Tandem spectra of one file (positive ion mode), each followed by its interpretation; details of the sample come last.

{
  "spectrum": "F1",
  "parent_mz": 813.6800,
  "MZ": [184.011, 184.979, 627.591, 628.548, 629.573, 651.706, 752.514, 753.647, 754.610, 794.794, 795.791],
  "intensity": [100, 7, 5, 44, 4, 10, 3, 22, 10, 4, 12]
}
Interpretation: Best ion formula, uncertain: C47H94N2O6P+. A better scan would help confirm this. It comes off at 59.9 min.

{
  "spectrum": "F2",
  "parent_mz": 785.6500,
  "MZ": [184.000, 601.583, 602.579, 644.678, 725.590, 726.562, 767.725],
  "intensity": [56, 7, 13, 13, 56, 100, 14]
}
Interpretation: Best ion formula, uncertain: C45H90N2O6P+. A better scan would help confirm this. It comes off at 60.0 min.

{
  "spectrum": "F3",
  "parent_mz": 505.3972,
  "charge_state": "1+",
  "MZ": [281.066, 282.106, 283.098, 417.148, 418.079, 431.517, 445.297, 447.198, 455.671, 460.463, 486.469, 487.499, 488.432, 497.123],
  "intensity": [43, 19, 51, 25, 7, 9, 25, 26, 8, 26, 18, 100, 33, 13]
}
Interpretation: Reads as siloxane background ion. A better scan would help confirm this. It comes off at 60.0 min.

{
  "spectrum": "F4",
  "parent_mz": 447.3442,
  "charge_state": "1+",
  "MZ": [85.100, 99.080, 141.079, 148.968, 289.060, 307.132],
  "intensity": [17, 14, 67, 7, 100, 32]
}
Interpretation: Best ion formula, uncertain: C28H47O4+. A better scan would help confirm this. Some main peaks are unassigned, so the spectrum may be mixed. It comes off at 60.1 min.

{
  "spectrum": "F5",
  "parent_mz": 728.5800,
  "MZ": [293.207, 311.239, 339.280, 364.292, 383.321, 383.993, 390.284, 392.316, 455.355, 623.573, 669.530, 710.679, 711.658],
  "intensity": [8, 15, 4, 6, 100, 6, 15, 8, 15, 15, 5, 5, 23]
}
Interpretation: Ion formula C45H78NO6+; adduct and structure open. A better scan would help confirm this. It comes off at 60.1 min.

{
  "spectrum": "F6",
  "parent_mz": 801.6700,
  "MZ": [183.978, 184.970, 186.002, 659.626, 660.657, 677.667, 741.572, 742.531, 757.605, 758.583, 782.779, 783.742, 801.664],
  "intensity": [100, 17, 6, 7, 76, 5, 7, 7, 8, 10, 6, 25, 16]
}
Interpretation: A weak lead: PE-Cer 44:2;O2, C46H91N2O6P, [M+H]+. What was isolated is the M+2 isotope of that ion. It comes off at 60.2 min.

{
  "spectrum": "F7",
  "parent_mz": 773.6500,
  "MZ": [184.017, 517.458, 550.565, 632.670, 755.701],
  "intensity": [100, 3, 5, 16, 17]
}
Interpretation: Best ion formula, uncertain: C44H90N2O6P+. A better scan would help confirm this. It comes off at 60.3 min.

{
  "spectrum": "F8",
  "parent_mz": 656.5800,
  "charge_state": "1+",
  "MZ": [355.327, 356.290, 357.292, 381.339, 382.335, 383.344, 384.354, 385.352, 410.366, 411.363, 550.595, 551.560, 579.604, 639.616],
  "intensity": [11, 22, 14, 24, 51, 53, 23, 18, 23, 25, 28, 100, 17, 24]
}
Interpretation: Best ion formula, uncertain: C39H78NO6+. A better scan would help confirm this. It comes off at 60.8 min.

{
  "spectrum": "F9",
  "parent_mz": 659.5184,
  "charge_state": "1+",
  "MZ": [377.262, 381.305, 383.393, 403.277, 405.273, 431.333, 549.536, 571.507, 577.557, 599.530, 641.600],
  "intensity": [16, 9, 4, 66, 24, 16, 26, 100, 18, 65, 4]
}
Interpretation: Ion formula C39H72NaO6+; adduct and structure open. A better scan would help confirm this. It comes off at 60.9 min.

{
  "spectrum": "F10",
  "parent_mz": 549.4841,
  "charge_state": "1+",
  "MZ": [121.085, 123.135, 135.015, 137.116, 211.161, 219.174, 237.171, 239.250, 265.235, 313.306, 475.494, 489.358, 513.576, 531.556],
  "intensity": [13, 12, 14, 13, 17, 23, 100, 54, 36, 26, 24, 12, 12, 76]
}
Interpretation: Ion formula C35H65O4+; adduct and structure open. A better scan would help confirm this. It comes off at 61.0 min.

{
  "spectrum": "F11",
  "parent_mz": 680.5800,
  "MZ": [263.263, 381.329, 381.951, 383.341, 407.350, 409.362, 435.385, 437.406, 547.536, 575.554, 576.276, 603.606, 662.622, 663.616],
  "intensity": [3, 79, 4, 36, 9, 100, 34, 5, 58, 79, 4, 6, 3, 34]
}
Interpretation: Ion formula C41H78NO6+; adduct and structure open. A better scan would help confirm this. Some main peaks are unassigned, so the spectrum may be mixed. It comes off at 61.0 min.

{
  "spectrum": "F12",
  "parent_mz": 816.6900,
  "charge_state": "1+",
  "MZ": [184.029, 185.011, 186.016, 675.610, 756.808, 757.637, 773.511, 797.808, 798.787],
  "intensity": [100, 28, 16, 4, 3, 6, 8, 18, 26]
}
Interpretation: Best ion formula, uncertain: C46H95N3O6P+. This ion alone may not settle the call. It comes off at 61.2 min.

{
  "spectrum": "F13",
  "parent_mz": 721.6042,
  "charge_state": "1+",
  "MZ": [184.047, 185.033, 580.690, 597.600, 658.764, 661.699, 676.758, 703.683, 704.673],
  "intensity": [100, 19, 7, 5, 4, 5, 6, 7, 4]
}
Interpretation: Best ion formula, uncertain: C43H81N2O6+. This ion alone may not settle the call. It comes off at 61.3 min.
Assigned peaks: 184.047: C7H8N2O4+•

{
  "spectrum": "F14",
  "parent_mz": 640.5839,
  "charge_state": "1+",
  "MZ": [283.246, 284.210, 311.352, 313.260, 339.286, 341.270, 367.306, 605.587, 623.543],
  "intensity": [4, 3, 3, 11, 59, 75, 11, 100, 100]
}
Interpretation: Ion formula C39H78NO5+; adduct and structure open. A better scan would help confirm this. It comes off at 61.5 min.

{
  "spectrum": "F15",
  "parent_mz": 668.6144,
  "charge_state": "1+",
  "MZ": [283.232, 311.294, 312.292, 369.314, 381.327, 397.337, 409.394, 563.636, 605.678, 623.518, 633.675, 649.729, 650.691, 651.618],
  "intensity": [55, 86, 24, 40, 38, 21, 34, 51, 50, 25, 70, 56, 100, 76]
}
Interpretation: Best ion formula, uncertain: C41H82NO5+. It comes off at 61.6 min.

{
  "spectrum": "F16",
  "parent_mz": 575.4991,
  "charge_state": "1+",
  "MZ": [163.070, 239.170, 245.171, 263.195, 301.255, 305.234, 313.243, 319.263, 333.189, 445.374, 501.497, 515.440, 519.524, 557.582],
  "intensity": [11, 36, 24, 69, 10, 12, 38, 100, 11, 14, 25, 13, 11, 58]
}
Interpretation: Best ion formula, uncertain: C37H67O4+. Some main peaks are unassigned, so the spectrum may be mixed. It comes off at 61.7 min.

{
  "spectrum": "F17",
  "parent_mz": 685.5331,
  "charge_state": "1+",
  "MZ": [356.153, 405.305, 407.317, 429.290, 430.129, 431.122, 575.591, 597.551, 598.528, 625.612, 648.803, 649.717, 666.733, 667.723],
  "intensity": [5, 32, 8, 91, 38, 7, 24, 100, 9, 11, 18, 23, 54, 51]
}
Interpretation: Ion formula C41H74NaO6+; adduct and structure open. A better scan would help confirm this. Some main peaks are unassigned, so the spectrum may be mixed. It comes off at 61.7 min.

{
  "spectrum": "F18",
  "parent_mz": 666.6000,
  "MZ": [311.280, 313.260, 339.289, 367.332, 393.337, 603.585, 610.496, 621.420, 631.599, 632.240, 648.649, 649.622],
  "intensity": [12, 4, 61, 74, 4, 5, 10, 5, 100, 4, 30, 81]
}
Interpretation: Ion formula C41H80NO5+; adduct and structure open. Some main peaks are unassigned, so the spectrum may be mixed. It comes off at 61.8 min.

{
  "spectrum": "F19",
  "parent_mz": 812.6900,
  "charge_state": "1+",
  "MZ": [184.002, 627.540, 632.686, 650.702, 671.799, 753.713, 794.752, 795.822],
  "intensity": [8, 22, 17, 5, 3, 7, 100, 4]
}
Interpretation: Best ion formula, uncertain: C48H94NO8+. A better scan would help confirm this. Some main peaks are unassigned, so the spectrum may be mixed. It comes off at 61.9 min.

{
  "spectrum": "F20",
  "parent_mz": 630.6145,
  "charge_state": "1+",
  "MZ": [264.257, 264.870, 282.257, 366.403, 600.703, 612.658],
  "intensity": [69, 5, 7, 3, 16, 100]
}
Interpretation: Best ion formula, uncertain: C42H80NO2+. A better scan would help confirm this. Some main peaks are unassigned, so the spectrum may be mixed. It comes off at 61.9 min.

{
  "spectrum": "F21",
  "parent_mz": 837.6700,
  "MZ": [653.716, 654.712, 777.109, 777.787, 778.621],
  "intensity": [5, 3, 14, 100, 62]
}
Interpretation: Best ion formula, uncertain: C47H93N2NaO6P+. What was isolated is the M+2 isotope of that ion. It comes off at 61.9 min.

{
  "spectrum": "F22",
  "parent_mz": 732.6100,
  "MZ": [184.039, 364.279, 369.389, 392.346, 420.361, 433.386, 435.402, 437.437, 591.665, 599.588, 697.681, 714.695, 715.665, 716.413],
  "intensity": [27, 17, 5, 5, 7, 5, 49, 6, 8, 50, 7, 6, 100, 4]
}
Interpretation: Ion formula C45H82NO6+; adduct and structure open. A better scan would help confirm this. It comes off at 62.0 min.

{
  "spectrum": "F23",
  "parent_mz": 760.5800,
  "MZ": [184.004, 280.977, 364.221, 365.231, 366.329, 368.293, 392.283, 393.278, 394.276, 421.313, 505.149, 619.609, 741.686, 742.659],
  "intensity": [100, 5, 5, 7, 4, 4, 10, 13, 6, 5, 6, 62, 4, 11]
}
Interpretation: Best ion formula, uncertain: C42H83NO8P+. A better scan would help confirm this. It comes off at 62.4 min.

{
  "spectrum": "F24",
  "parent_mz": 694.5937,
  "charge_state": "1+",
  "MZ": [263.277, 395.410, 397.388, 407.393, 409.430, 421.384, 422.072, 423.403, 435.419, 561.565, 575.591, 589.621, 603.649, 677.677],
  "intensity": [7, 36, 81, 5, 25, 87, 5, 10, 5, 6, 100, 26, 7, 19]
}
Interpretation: Ion formula C42H80NO6+; adduct and structure open. A better scan would help confirm this. Some main peaks are unassigned, so the spectrum may be mixed. It comes off at 62.4 min.

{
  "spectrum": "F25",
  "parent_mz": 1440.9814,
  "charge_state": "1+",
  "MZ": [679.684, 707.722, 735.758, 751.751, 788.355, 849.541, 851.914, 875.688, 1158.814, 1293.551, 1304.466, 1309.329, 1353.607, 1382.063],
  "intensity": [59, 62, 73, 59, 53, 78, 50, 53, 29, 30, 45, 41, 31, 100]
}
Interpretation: Best ion formula, uncertain: C79H144NO17P2+. Some main peaks are unassigned, so the spectrum may be mixed. It comes off at 62.5 min.

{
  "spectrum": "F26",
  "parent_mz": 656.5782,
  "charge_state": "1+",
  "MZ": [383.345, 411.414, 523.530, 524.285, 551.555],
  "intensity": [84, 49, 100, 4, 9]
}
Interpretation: Best ion formula, uncertain: C39H78NO6+. Some main peaks are unassigned, so the spectrum may be mixed. It comes off at 62.9 min.

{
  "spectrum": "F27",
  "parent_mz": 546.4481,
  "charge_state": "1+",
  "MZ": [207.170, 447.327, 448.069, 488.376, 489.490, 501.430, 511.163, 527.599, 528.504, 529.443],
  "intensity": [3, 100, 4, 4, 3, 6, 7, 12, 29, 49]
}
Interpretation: Best ion formula, uncertain: C34H60NO4+. A better scan would help confirm this. Some main peaks are unassigned, so the spectrum may be mixed. It comes off at 63.1 min.

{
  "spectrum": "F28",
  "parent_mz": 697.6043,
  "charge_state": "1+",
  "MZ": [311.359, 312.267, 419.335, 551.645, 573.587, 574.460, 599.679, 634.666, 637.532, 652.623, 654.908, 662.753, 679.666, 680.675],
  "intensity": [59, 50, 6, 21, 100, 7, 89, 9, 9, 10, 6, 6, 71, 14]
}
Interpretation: Best ion formula, uncertain: C41H81N2O6+. This ion alone may not settle the call. It comes off at 63.1 min.

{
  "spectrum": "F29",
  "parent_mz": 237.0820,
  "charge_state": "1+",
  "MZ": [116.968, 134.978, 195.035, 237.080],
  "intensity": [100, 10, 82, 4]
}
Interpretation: Reads as calcium adduct ion (CaC8H21O3S+). It comes off at 63.4 min.

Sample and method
Species: Mus musculus
Mass spectrometer: LTQ Orbitrap Velos
Method: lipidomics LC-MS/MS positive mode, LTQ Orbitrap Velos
Time: 2 days
Material: lung
Title: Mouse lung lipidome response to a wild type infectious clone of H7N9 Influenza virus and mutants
